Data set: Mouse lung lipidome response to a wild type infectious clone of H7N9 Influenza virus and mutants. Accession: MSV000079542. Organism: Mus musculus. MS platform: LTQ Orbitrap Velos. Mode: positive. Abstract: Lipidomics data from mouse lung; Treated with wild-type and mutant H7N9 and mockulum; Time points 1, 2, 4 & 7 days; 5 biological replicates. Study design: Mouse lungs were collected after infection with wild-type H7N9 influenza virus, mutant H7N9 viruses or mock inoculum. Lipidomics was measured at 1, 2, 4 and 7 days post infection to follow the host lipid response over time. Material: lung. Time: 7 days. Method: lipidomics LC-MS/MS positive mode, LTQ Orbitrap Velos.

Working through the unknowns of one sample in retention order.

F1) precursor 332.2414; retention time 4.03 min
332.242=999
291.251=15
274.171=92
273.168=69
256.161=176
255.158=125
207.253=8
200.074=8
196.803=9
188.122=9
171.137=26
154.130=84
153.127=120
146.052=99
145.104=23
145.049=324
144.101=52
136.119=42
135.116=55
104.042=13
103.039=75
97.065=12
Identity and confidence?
A weak lead: CAR 10:0;O, C17H33NO5, [M+H]+.
Peak assignments: 332.242 C17H34NO5+ precursor; 273.168 C14H25O5+ (loss of C3H9N); 255.158 C14H23O4+ (loss of C3H11NO); 171.137 C10H19O2+ (loss of C7H15NO3); 153.127 C10H17O+ (loss of C7H17NO4); 145.049 C6H9O4+ (loss of C11H25NO); 144.101 C7H14NO2+ (loss of C10H20O3); 135.116 C10H15+ (loss of C7H19NO5); 103.039 C4H7O3+

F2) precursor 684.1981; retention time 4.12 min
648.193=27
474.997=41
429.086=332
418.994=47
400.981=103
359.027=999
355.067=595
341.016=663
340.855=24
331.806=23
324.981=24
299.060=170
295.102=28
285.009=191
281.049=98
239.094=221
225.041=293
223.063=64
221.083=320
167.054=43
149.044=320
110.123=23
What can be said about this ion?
Reads as siloxane background ion.

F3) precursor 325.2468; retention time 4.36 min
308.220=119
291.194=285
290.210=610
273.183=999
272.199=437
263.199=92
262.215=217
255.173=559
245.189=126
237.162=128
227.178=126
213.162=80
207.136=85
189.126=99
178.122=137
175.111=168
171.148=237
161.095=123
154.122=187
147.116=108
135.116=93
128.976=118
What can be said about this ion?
Ion formula probably C18H33N2O3+. The call may need more than this one scan.
Peak assignments: 308.220 C18H30NO3+ (loss of NH3); 290.210 C18H28NO2+ (loss of H2O + NH3); 272.199 C18H26NO+ (loss of 2 H2O + NH3); 263.199 C17H27O2+ (loss of CH6N2O); 262.215 C17H28NO+ (loss of CH5NO2); 245.189 C17H25O+ (loss of CH8N2O2); 227.178 C17H23+ (loss of CH10N2O3); 207.136 C13H19O2+ (loss of C5H14N2O); 178.122 C11H16NO+ (loss of C7H17NO2); 175.111 C12H15O+ (loss of C6H18N2O2); 171.148 C9H19N2O+ (loss of C9H14O2); 161.095 C11H13O+ (loss of C7H20N2O2); 154.122 C9H16NO+ (loss of C9H17NO2); 147.116 C11H15+ (loss of C7H18N2O3); 135.116 C10H15+ (loss of C8H18N2O3)

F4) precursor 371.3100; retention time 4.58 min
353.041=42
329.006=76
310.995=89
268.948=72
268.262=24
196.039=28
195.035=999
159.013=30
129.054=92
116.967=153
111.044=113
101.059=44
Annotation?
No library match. No formula scored well. By mass alone: 129.054 C6H9O3+, 111.044 C6H7O2+.

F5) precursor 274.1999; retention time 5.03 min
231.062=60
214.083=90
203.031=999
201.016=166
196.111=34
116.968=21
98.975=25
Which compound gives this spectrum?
Ion formula probably C14H28NO4+. A better scan would help confirm this. Some main peaks are unassigned, so the spectrum may be mixed.

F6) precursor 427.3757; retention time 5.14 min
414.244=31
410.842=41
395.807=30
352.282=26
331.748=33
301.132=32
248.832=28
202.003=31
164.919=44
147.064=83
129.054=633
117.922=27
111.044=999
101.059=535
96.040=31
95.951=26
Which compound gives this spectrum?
Ion C26H51O4+, likely [M+H]+ of C26H50O4; structure open. Class: Fatty Acyls.
Possible structures for C26H50O4 [M+H]+ (probability): bis(8-methylnonyl) hexanedioate, CC(C)CCCCCCCOC(=O)CCCCC(=O)OCCCCCCCC(C)C: 0.21; didecyl hexanedioate, CCCCCCCCCCOC(=O)CCCCC(=O)OCCCCCCCCCC: 0.08; bis(5-methyl-2-propan-2-ylhexyl) hexanedioate, CC(C)CCC(COC(=O)CCCCC(=O)OCC(CCC(C)C)C(C)C)C(C)C: 0.03; other: 0.68
Peak assignments: 147.064 C6H11O4+; 129.054 C6H9O3+; 111.044 C6H7O2+; 101.059 C5H9O2+

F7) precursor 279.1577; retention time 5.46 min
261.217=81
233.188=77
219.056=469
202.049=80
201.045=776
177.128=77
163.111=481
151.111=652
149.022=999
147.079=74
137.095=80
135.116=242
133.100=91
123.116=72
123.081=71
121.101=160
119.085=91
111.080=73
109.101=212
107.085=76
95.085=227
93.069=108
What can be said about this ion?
Ion C16H23O4+, likely [M+H]+ of C16H22O4; structure open.
Possible structures for C16H22O4 [M+H]+ (probability): Dibutyl phthalate, CCCCOC(=O)c1ccccc1C(=O)OCCCC: 0.12; Diisobutyl phthalate, CC(C)COC(=O)c1ccccc1C(=O)OCC(C)C: 0.04; other: 0.84
Peak assignments: 163.111 C11H15O+ (loss of C5H8O3); 151.111 C10H15O+ (loss of C6H8O3); 149.022 C8H5O3+ (loss of C8H18O); 147.079 C10H11O+ (loss of C6H12O3); 137.095 C9H13O+ (loss of C7H10O3); 135.116 C10H15+ (loss of C6H8O4); 133.100 C10H13+ (loss of C6H10O4); 123.116 C9H15+ (loss of C7H8O4); 121.101 C9H13+ (loss of C7H10O4); 119.085 C9H11+ (loss of C7H12O4); 111.080 C7H11O+ (loss of C9H12O3); 109.101 C8H13+ (loss of C8H10O4); 107.085 C8H11+ (loss of C8H12O4); 95.085 C7H11+ (loss of C9H12O4); 93.069 C7H9+ (loss of C9H14O4)

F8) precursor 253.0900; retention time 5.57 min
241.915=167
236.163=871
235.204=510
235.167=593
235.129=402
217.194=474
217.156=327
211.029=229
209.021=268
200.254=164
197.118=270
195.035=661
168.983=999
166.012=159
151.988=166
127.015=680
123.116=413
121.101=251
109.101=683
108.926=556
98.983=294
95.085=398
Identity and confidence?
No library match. No formula scored well. By mass alone: 123.116 C9H15+, 121.101 C9H13+, 109.101 C8H13+, 95.085 C7H11+.

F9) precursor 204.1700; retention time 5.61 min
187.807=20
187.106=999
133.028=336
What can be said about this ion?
Composition C9H22N3O2+; not identified further. A better scan would help confirm this. Some main peaks are unassigned, so the spectrum may be mixed.

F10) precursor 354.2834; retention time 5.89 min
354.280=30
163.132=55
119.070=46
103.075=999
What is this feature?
Ion formula probably C17H40NO6+.
Possible structures for C17H36O6 [M+NH4]+ (probability): CCCCOCCOCCOCOCCOCCOCCCC: 0.50; other: 0.50
Peak assignments: 354.280 C17H40NO6+ precursor; 163.132 C8H19O3+ (loss of C9H21NO3); 119.070 C5H11O3+; 103.075 C5H11O2+

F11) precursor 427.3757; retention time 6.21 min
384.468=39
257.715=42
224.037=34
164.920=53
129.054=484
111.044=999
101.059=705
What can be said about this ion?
Ion C26H51O4+, likely [M+H]+ of C26H50O4; structure open.
Possible structures for C26H50O4 [M+H]+ (probability): bis(8-methylnonyl) hexanedioate, CC(C)CCCCCCCOC(=O)CCCCC(=O)OCCCCCCCC(C)C: 0.21; didecyl hexanedioate, CCCCCCCCCCOC(=O)CCCCC(=O)OCCCCCCCCCC: 0.08; bis(5-methyl-2-propan-2-ylhexyl) hexanedioate, CC(C)CCC(COC(=O)CCCCC(=O)OCC(CCC(C)C)C(C)C)C(C)C: 0.03; other: 0.68
Peak assignments: 129.054 C6H9O3+; 111.044 C6H7O2+; 101.059 C5H9O2+

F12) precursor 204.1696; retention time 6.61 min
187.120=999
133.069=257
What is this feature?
Composition C9H22N3O2+; not identified further. A better scan would help confirm this. Some main peaks are unassigned, so the spectrum may be mixed.

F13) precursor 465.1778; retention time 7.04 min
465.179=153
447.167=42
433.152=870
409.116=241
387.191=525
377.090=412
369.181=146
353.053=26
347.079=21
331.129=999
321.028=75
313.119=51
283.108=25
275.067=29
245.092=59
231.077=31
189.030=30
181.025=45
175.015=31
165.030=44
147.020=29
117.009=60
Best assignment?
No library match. Formula candidates: C20H35O8P2+ (score 0.55, explains 100%). Top candidate: [M+H]+ of C20H34O8P2. Assuming C20H35O8P2+: assigned ions: 447.167 C20H33O7P2+, 433.152 C19H31O7P2+, 409.116 C16H27O8P2+, 377.090 C15H23O7P2+, 369.181 C19H30O5P+, 321.028 C11H15O7P2+, 313.119 C15H22O5P+, 245.092 C11H18O4P+, 181.025 C5H10O5P+, 165.030 C5H10O4P+. Mass differences fit CH4O to 433.152, C4H8 to 409.116.

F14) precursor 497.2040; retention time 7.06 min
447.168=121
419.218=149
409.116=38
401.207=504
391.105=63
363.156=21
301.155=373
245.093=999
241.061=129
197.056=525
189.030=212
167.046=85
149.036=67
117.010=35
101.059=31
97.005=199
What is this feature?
Ion formula probably C21H39O9P2+.
Peak assignments: 447.168 C20H33O7P2+ (loss of CH6O2); 401.207 C20H34O6P+ (loss of CH5O3P); 301.155 C15H26O4P+ (loss of C6H13O5P); 245.093 C11H18O4P+; 241.061 C11H14O4P+; 197.056 C6H14O5P+; 189.030 C7H10O4P+; 167.046 C5H12O4P+; 149.036 C5H10O3P+; 97.005 CH6O3P+

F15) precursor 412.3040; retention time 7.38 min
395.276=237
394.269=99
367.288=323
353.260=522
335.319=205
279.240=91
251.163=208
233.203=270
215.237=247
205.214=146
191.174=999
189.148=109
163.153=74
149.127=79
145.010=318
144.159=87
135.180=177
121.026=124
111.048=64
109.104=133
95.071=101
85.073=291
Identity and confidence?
Ion formula probably C23H42NO5+. A better scan would help confirm this.

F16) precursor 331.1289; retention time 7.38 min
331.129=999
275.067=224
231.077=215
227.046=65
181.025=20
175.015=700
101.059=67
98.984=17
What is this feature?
Ion formula probably C15H24O6P+.
Possible structures for C15H23O6P [M+H]+ (probability): CCCCOP(=O)(OCC1(CO)COC1)Oc1ccccc1 (in silico): 0.15; other: 0.85
Peak assignments: 331.129 C15H24O6P+ precursor; 275.067 C11H16O6P+ (loss of C4H8); 231.077 C10H16O4P+ (loss of C5H8O2); 227.046 C10H12O4P+ (loss of C5H12O2); 175.015 C6H8O4P+ (loss of C9H16O2); 101.059 C5H9O2+

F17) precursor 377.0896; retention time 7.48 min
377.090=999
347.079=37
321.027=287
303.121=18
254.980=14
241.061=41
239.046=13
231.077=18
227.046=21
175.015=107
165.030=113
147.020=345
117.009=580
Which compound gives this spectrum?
Likely calcium adduct ion: CaC17H21O7+.

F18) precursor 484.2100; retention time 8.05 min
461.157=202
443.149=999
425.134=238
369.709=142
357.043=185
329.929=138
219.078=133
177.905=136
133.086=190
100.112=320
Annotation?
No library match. No formula scored well. By mass alone: 133.086 C6H13O3+, 100.112 C6H14N+. Possible markers: 133.086 (polyethylene glycol unit).

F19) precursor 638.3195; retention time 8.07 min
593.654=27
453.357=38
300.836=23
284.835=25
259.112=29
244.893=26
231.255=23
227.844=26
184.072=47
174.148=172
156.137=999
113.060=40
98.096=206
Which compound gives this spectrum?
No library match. Formula candidates: C36H49NO7P+ (score 0.12, explains 68%). By mass alone: 98.096 C6H12N+.

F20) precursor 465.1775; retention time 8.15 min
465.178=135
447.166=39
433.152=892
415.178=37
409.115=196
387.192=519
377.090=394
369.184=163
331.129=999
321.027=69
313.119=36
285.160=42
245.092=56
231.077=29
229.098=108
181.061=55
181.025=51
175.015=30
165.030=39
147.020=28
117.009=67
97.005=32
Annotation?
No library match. No formula scored well. Mass differences fit CH4O to 433.152, C4H8 to 409.115.

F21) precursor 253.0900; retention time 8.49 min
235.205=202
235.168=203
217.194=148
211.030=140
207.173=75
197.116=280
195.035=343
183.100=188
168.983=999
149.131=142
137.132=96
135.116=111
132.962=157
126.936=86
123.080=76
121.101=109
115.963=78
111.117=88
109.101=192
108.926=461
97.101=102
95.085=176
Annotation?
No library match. No formula scored well. By mass alone: 149.131 C11H17+, 135.116 C10H15+, 123.080 C8H11O+, 121.101 C9H13+, 111.117 C8H15+, 109.101 C8H13+, 97.101 C7H13+, 95.085 C7H11+.

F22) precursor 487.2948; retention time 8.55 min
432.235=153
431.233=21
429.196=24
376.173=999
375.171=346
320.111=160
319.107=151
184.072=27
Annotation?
Ion formula probably C29H44O4P+. Some main peaks are unassigned, so the spectrum may be mixed.
